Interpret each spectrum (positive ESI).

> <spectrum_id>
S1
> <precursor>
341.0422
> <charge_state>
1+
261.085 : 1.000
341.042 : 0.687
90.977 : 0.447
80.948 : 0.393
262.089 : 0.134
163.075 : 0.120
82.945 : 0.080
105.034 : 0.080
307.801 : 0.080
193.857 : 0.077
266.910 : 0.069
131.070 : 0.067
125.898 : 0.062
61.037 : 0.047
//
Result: Neutral losses: SO3 to 261.085. By mass alone: 131.070 C6H11O3+. No confident formula. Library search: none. Observed at 3.1 min.

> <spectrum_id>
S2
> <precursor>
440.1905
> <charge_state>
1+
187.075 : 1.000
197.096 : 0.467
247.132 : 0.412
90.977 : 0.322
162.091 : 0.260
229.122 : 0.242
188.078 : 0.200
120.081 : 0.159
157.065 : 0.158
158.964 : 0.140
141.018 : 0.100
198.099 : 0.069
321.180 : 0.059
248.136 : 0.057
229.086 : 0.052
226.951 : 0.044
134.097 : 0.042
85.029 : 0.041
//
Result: Ion formula probably C21H30NO9+. Observed at 3.1 min.
Annotated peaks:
- 85.029 C4H5O2+
- 141.018 C6H5O4+
- 157.065 C11H9O+
- 162.091 C10H12NO+
- 187.075 C12H11O2+
- 197.096 C14H13O+
- 229.086 C14H13O3+
- 229.122 C15H17O2+
- 247.132 C15H19O3+

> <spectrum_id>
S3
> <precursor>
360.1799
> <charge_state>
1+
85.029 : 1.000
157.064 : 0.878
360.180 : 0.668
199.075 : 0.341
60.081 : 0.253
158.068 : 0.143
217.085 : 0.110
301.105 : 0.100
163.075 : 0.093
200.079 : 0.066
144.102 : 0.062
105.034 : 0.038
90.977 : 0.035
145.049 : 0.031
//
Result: Likely formula C20H25NO5 ([M+H]+, ion C20H26NO5+). Observed at 2.9 min.
Ranked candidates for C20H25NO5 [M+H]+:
- 0.13 C[N+](C)(C)CC(CC(=O)[O-])OC(=O)CCc1ccc2cc(O)ccc2c1 (in silico)
- 0.87 none of these
Annotated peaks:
- 60.081 C3H10N+
- 85.029 C4H5O2+
- 144.102 C7H14NO2+
- 157.064 C11H9O+
- 163.075 C10H11O2+
- 199.075 C13H11O2+
- 217.085 C13H13O3+
- 360.180 C20H26NO5+ (precursor)

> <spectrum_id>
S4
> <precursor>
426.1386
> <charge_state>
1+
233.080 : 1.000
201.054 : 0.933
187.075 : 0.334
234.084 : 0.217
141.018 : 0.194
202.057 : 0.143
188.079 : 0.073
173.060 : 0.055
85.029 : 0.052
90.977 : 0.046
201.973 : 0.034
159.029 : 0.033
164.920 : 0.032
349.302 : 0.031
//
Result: Likely formula C19H20O10 ([M+NH4]+, ion C19H24NO10+). Observed at 2.8 min.
Annotated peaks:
- 85.029 C4H5O2+
- 141.018 C6H5O4+
- 173.060 C11H9O2+
- 187.075 C12H11O2+
- 201.054 C12H9O3+
- 233.080 C13H13O4+

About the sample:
Species: Homo sapiens
MS platform: Q Exactive
Run details: material: blood plasma
Title: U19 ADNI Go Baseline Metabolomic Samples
